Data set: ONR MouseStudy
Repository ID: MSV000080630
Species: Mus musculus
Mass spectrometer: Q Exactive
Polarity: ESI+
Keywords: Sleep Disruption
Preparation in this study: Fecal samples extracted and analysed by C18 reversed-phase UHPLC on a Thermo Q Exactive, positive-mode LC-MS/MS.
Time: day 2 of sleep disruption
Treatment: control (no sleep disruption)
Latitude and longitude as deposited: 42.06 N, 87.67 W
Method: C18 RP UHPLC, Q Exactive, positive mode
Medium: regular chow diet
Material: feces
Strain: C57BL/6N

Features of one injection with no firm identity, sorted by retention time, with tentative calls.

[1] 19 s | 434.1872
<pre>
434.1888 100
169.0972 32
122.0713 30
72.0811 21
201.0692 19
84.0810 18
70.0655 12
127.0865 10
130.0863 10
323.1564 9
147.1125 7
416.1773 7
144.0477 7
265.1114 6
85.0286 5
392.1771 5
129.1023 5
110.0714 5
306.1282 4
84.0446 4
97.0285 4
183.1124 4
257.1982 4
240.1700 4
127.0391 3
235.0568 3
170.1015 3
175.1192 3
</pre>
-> C17H32N5O4S2+; most likely C17H31N5O4S2 as [M+H]+. No structure assigned. A better scan would help confirm this.
Assigned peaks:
- 70.0655: C4H8N+
- 72.0811: C4H10N+
- 84.0446: C4H6NO+
- 84.0810: C5H10N+
- 85.0286: C4H5O2+
- 97.0285: C5H5O2+
- 110.0714: C5H8N3+
- 122.0713: C6H8N3+
- 127.0391: C6H7O3+
- 127.0865: C6H11N2O+
- 129.1023: C6H13N2O+
- 130.0863: C6H12NO2+
- 144.0477: C6H10NOS+
- 147.1125: C6H15N2O2+
- 169.0972: C8H13N2O2+
- 175.1192: C6H15N4O2+
- 183.1124: C9H15N2O2+
- 240.1700: C12H22N3O2+
- 257.1982: C12H25N4O2+
- 265.1114: C12H17N4OS+
- 306.1282: C15H20N3O2S+
- 323.1564: C12H27N4O2S2+
- 392.1771: C15H30N5O3S2+
- 416.1773: C17H30N5O3S2+
- 434.1888: C17H32N5O4S2+ (precursor)

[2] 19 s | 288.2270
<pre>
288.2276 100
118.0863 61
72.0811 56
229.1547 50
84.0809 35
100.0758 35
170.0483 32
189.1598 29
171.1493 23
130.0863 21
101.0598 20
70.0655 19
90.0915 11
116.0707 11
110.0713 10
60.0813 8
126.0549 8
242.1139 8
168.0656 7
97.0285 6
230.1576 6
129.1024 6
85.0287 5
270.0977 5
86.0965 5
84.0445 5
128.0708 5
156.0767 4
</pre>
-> Mass differences fit C3H9N to 229.1547. Low-mass fragments fit 118.0863 C5H12NO2+, 116.0707 C5H10NO2+, 90.0915 C4H12NO+, 86.0965 C5H12N+, 85.0287 C4H5O2+, 84.0809 C5H10N+, 84.0445 C4H6NO+, 72.0811 C4H10N+, 70.0655 C4H8N+, 60.0813 C3H10N+. Often a marker: 84.0809 (lysine or pipecolate immonium), 70.0655 (proline immonium); isomers are possible. Formula candidates: C14H30N3O3+ (85% of fragment height). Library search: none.

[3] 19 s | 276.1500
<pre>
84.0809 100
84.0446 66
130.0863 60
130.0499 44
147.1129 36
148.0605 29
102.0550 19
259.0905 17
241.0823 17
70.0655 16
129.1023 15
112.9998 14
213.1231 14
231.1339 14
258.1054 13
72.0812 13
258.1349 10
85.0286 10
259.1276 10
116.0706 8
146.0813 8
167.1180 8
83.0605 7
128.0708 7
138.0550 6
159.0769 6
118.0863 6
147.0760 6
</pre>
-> Low-mass fragments fit 84.0809 C5H10N+, 83.0605 C4H7N2+, 72.0812 C4H10N+, 70.0655 C4H8N+. Often a marker: 84.0809 (lysine or pipecolate immonium), 70.0655 (proline immonium); isomers are possible. No formula scored well. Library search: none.

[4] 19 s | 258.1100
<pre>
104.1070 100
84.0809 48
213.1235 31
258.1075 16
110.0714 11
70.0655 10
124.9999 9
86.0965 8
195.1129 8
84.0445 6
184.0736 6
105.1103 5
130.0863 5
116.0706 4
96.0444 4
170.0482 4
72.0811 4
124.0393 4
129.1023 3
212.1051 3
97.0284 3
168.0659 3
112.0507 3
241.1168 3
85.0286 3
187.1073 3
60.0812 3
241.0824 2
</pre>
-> Low-mass fragments fit 104.1070 C5H14NO+, 86.0965 C5H12N+, 84.0809 C5H10N+, 84.0445 C4H6NO+, 70.0655 C4H8N+. Often a marker: 104.1070 (choline), 84.0809 (lysine or pipecolate immonium); isomers are possible. No formula scored well. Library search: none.

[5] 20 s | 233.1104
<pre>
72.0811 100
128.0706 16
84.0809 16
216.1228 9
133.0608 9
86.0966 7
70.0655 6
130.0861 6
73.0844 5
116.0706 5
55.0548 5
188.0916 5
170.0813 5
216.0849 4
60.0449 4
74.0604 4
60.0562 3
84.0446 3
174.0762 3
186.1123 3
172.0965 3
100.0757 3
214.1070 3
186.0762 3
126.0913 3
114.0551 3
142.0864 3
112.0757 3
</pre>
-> Formula candidates: C13H17N2S+ (42% of fragment height). Top candidate: [M+H]+ of C13H16N2S. Under C13H17N2S+: main product ions: 216.0849 C13H14NS+, 86.0966 C5H12N+, 84.0809 C5H10N+, 72.0811 C4H10N+, 70.0655 C4H8N+, 55.0548 C4H7+. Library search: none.

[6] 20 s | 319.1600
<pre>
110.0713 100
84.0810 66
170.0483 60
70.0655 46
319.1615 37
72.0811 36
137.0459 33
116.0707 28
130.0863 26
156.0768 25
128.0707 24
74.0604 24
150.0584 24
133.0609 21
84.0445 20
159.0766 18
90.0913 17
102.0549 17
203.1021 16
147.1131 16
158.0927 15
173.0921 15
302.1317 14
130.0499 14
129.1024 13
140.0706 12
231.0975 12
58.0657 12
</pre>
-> Best ion formula, uncertain: C12H23N4O6+. A better scan would help confirm this.
Assigned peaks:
- 58.0657: C3H8N+
- 70.0655: C4H8N+
- 72.0811: C4H10N+
- 74.0604: C3H8NO+
- 84.0445: C4H6NO+
- 84.0810: C5H10N+
- 90.0913: C4H12NO+
- 102.0549: C4H8NO2+
- 110.0713: C5H8N3+
- 116.0707: C5H10NO2+
- 128.0707: C6H10NO2+
- 129.1024: C6H13N2O+
- 130.0499: C5H8NO3+
- 130.0863: C6H12NO2+
- 133.0609: C4H9N2O3+
- 137.0459: C5H5N4O+
- 140.0706: C7H10NO2+
- 147.1131: C6H15N2O2+
- 156.0768: C6H10N3O2+
- 158.0927: C6H12N3O2+
- 159.0766: C6H11N2O3+
- 170.0483: C10H6N2O+•
- 173.0921: C7H13N2O3+
- 203.1021: C8H15N2O4+
- 231.0975: C9H15N2O5+
- 319.1615: C12H23N4O6+ (precursor)

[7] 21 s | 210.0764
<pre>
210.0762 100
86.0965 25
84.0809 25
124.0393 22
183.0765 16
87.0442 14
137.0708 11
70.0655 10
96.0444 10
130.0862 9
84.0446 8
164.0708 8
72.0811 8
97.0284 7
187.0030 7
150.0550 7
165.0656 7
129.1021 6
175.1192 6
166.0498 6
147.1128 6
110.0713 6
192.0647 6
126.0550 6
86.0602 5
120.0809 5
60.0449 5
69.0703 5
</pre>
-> Composition C10H12NO4+; not identified further.
Assigned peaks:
- 60.0449: C2H6NO+
- 69.0703: C5H9+
- 70.0655: C4H8N+
- 84.0446: C4H6NO+
- 86.0602: C4H8NO+
- 87.0442: C4H7O2+
- 96.0444: C5H6NO+
- 97.0284: C5H5O2+
- 120.0809: C8H10N+
- 124.0393: C6H6NO2+
- 126.0550: C6H8NO2+
- 150.0550: C8H8NO2+
- 164.0708: C9H10NO2+
- 166.0498: C8H8NO3+
- 192.0647: C10H10NO3+
- 210.0762: C10H12NO4+ (precursor)

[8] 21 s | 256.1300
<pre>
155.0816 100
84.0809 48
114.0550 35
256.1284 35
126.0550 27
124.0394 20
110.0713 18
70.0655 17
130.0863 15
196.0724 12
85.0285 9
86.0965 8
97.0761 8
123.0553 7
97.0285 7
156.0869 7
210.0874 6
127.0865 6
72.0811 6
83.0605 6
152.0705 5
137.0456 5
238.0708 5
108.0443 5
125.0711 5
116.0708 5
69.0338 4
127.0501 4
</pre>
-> Mass differences fit C6H10O4 to 110.0713. Formula candidates: C11H18N3O4+ (97% of fragment height). Top candidate: [M+H]+ of C11H17N3O4. Under C11H18N3O4+: fragments: 210.0874 C9H12N3O3+, 196.0724 C8H10N3O3+, 155.0816 C7H11N2O2+, 152.0705 C8H10NO2+, 130.0863 C6H12NO2+, 127.0865 C6H11N2O+, 127.0501 C5H7N2O2+, 126.0550 C6H8NO2+, 125.0711 C6H9N2O+, 124.0394 C6H6NO2+, 123.0553 C6H7N2O+, 116.0708 C5H10NO2+, 114.0550 C5H8NO2+, 110.0713 C5H8N3+, 108.0443 C6H6NO+, 97.0761 C5H9N2+, 97.0285 C5H5O2+, 86.0965 C5H12N+, 85.0285 C4H5O2+, 84.0809 C5H10N+, 83.0605 C4H7N2+, 72.0811 C4H10N+, 70.0655 C4H8N+, 69.0338 C4H5O+. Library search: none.

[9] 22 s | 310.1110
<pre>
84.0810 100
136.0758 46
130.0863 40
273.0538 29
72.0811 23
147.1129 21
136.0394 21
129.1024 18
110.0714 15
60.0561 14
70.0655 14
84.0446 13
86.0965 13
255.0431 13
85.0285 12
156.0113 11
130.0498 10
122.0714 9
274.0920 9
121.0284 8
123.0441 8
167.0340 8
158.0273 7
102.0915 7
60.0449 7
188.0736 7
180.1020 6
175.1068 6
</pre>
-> Best ion formula, uncertain: C11H20NO9+. A better scan would help confirm this.
Structure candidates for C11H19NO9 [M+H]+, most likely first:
- N-acetylneuraminate, CC(=O)NC1C(O)CC(O)(C(=O)O)OC1C(O)C(O)CO 11%
- Aceneuramic acid, CC(=O)NC(C(O)CC(=O)C(=O)O)C(O)C(O)C(O)CO 10%
- CC(=O)NC1C(C(=O)O)OC(C(O)C(O)CO)C(O)C1O 4%
- CC(=O)NC(C(O)C(O)CO)C1OC(O)(C(=O)O)CC1O 3%
- CC(=O)NC1C(O)CC2(OC1C(O)C(O)CO)OC2(O)O 3%
- other 69%
Assigned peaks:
- 60.0449: C2H6NO+
- 70.0655: C4H8N+
- 72.0811: C4H10N+
- 84.0446: C4H6NO+
- 84.0810: C5H10N+
- 85.0285: C4H5O2+
- 86.0965: C5H12N+
- 102.0915: C5H12NO+
- 121.0284: C7H5O2+
- 123.0441: C7H7O2+
- 130.0498: C5H8NO3+
- 130.0863: C6H12NO2+
- 136.0394: C7H6NO2+
- 136.0758: C8H10NO+
- 167.0340: C8H7O4+
- 180.1020: C10H14NO2+
- 274.0920: C11H16NO7+

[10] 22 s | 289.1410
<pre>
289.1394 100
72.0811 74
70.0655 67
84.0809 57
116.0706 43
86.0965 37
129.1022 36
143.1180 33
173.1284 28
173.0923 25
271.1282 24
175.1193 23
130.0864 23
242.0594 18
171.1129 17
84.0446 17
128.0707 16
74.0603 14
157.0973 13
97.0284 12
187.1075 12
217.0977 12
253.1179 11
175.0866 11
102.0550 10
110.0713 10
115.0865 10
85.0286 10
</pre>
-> Best ion formula, uncertain: C12H21N2O6+. The call may need more than this one scan.
Assigned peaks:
- 70.0655: C4H8N+
- 72.0811: C4H10N+
- 74.0603: C3H8NO+
- 84.0446: C4H6NO+
- 84.0809: C5H10N+
- 85.0286: C4H5O2+
- 86.0965: C5H12N+
- 97.0284: C5H5O2+
- 102.0550: C4H8NO2+
- 115.0865: C5H11N2O+
- 116.0706: C5H10NO2+
- 128.0707: C6H10NO2+
- 129.1022: C6H13N2O+
- 130.0864: C6H12NO2+
- 143.1180: C7H15N2O+
- 157.0973: C7H13N2O2+
- 171.1129: C8H15N2O2+
- 173.0923: C7H13N2O3+
- 173.1284: C8H17N2O2+
- 175.0866: C10H11N2O+
- 187.1075: C8H15N2O3+
- 217.0977: C12H13N2O2+
- 253.1179: C12H17N2O4+
- 271.1282: C12H19N2O5+
- 289.1394: C12H21N2O6+ (precursor)

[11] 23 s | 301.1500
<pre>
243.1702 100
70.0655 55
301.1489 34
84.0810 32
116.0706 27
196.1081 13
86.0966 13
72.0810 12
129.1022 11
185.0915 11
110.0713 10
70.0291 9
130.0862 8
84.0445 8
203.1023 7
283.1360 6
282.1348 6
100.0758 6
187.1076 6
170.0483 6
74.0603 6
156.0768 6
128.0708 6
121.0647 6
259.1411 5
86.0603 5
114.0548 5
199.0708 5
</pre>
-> Best ion formula, uncertain: C12H21N4O5+. This ion alone may not settle the call.
Assigned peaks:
- 70.0291: C3H4NO+
- 70.0655: C4H8N+
- 72.0810: C4H10N+
- 74.0603: C3H8NO+
- 84.0445: C4H6NO+
- 84.0810: C5H10N+
- 86.0603: C4H8NO+
- 86.0966: C5H12N+
- 100.0758: C5H10NO+
- 110.0713: C5H8N3+
- 114.0548: C5H8NO2+
- 116.0706: C5H10NO2+
- 121.0647: C8H9O+
- 128.0708: C6H10NO2+
- 129.1022: C6H13N2O+
- 130.0862: C6H12NO2+
- 156.0768: C6H10N3O2+
- 185.0915: C8H13N2O3+
- 187.1076: C8H15N2O3+
- 196.1081: C9H14N3O2+
- 199.0708: C8H11N2O4+
- 203.1023: C8H15N2O4+
- 259.1411: C10H19N4O4+
- 301.1489: C12H21N4O5+ (precursor)

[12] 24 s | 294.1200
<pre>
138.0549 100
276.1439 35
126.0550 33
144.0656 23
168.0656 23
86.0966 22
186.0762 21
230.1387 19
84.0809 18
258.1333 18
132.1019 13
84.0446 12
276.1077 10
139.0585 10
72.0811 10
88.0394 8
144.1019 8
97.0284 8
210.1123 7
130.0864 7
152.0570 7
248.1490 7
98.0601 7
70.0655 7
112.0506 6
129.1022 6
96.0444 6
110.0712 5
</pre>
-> Tentatively N-Acetylmuramic Acid, CC(=O)NC1C(O)OC(CO)C(O)C1OC(C)C(=O)O (C11H19NO8, [M+H]+).
Structure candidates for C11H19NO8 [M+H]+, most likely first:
- N-Acetylmuramic Acid, CC(=O)NC1C(O)OC(CO)C(O)C1OC(C)C(=O)O 68%
- other 32%
Assigned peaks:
- 70.0655: C4H8N+
- 72.0811: C4H10N+
- 84.0446: C4H6NO+
- 84.0809: C5H10N+
- 86.0966: C5H12N+
- 88.0394: C3H6NO2+
- 96.0444: C5H6NO+
- 97.0284: C5H5O2+
- 98.0601: C5H8NO+
- 126.0550: C6H8NO2+
- 130.0864: C6H12NO2+
- 132.1019: C6H14NO2+
- 138.0549: C7H8NO2+
- 144.0656: C6H10NO3+
- 144.1019: C7H14NO2+
- 168.0656: C8H10NO3+
- 186.0762: C8H12NO4+
- 276.1077: C11H18NO7+

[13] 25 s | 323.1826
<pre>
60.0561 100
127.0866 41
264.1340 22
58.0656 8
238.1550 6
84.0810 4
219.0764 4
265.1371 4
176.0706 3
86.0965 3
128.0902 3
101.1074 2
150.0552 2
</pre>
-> Best ion formula, uncertain: C14H23N6O3+.
Assigned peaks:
- 58.0656: C3H8N+
- 127.0866: C6H11N2O+
- 238.1550: C12H20N3O2+
- 264.1340: C13H18N3O3+

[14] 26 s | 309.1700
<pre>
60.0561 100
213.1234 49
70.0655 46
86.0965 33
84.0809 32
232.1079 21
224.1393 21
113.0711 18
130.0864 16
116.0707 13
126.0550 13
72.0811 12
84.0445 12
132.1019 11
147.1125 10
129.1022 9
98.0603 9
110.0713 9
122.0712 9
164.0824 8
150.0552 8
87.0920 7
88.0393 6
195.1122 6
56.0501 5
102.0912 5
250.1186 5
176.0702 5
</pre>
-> Low-mass fragments fit 147.1125 C6H15N2O2+, 116.0707 C5H10NO2+, 113.0711 C5H9N2O+, 88.0393 C3H6NO2+, 87.0920 C4H11N2+, 86.0965 C5H12N+, 84.0809 C5H10N+, 84.0445 C4H6NO+, 72.0811 C4H10N+, 70.0655 C4H8N+, 56.0501 C3H6N+. Often a marker: 86.0965 (leucine or isoleucine immonium), 84.0809 (lysine or pipecolate immonium), 70.0655 (proline immonium); isomers are possible. No formula scored well. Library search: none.

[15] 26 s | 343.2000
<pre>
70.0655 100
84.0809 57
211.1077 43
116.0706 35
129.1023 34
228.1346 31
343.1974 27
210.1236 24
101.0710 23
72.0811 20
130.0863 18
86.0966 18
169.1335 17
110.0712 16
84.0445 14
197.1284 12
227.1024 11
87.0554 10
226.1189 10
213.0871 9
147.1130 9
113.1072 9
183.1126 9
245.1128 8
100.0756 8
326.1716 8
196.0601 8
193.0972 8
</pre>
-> C15H27N4O5+; most likely C15H26N4O5 as [M+H]+. No structure assigned.
Assigned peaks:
- 70.0655: C4H8N+
- 72.0811: C4H10N+
- 84.0445: C4H6NO+
- 84.0809: C5H10N+
- 86.0966: C5H12N+
- 87.0554: C3H7N2O+
- 100.0756: C5H10NO+
- 101.0710: C4H9N2O+
- 110.0712: C5H8N3+
- 113.1072: C6H13N2+
- 116.0706: C5H10NO2+
- 129.1023: C6H13N2O+
- 130.0863: C6H12NO2+
- 147.1130: C6H15N2O2+
- 169.1335: C9H17N2O+
- 183.1126: C9H15N2O2+
- 193.0972: C10H13N2O2+
- 196.0601: C9H10NO4+
- 197.1284: C10H17N2O2+
- 210.1236: C10H16N3O2+
- 211.1077: C10H15N2O3+
- 213.0871: C9H13N2O4+
- 226.1189: C10H16N3O3+
- 227.1024: C10H15N2O4+
- 228.1346: C10H18N3O3+
- 245.1128: C10H17N2O5+
- 326.1716: C15H24N3O5+
- 343.1974: C15H27N4O5+ (precursor)
